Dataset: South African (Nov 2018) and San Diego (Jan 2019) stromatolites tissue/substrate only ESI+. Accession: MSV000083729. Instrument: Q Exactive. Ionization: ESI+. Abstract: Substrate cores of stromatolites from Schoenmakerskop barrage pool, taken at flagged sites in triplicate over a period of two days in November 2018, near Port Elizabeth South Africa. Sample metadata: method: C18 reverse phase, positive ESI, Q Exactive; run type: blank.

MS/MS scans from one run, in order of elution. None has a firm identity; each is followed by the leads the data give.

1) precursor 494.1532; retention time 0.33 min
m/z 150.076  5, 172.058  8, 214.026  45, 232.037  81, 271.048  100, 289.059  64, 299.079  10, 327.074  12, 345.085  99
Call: Candidate ion formulas, none certain: C23H25N3NaO8+ 0.15.

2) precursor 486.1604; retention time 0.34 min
m/z 131.997  4, 150.007  11, 188.023  6, 189.018  46, 206.034  15, 207.029  100 = C10H7O5+, 225.039  6 = C10H9O6+, 263.055  45 = C13H11O6+, 281.066  11 = C13H13O7+
Call: Tentative composition C21H28NO12+.

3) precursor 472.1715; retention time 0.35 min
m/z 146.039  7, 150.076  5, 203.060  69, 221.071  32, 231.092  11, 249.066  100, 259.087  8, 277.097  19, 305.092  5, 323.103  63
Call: Candidate ion formulas, none certain: C23H26N3O8+ 0.32.

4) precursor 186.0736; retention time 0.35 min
m/z 78.976  1, 84.960  1, 91.870  1, 97.026  17 = C3H6NaO2+ (C3H7NO2 lost), 101.989  1, 112.037  14 = C3H7NNaO2+ (C3H6O2 lost), 126.055  2 = C6H8NO2+ (H5NaO2 lost), 128.951  1, 140.070  5, 154.050  1, 162.941  2, 162.964  2, 180.952  1, 186.074  100 = C6H13NNaO4+ precursor
Call: Tentative composition C6H13NNaO4+.

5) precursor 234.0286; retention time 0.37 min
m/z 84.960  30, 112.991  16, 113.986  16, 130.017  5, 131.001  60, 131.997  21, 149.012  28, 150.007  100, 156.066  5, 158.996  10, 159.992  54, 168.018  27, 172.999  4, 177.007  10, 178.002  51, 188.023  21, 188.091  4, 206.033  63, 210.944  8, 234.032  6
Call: Losses from the precursor: CO to 206.033, CH2O2 to 188.023, C2H5NO2 to 158.996. Candidate ion formulas, none certain: C4H14NO6P2+ 0.11.

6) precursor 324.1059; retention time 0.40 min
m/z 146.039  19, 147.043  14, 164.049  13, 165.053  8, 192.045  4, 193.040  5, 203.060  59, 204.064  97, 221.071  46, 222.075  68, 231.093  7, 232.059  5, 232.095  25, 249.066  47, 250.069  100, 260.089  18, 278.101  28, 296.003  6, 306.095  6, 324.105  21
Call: Losses from the precursor: CH2O2 to 278.101, CH2O2 + H2O to 260.089.

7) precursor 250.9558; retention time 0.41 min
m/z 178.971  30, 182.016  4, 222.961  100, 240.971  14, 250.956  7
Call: Likely inorganic or metal-containing ion.

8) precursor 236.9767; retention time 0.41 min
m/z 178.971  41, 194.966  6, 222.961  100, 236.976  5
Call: Likely inorganic or metal-containing ion.
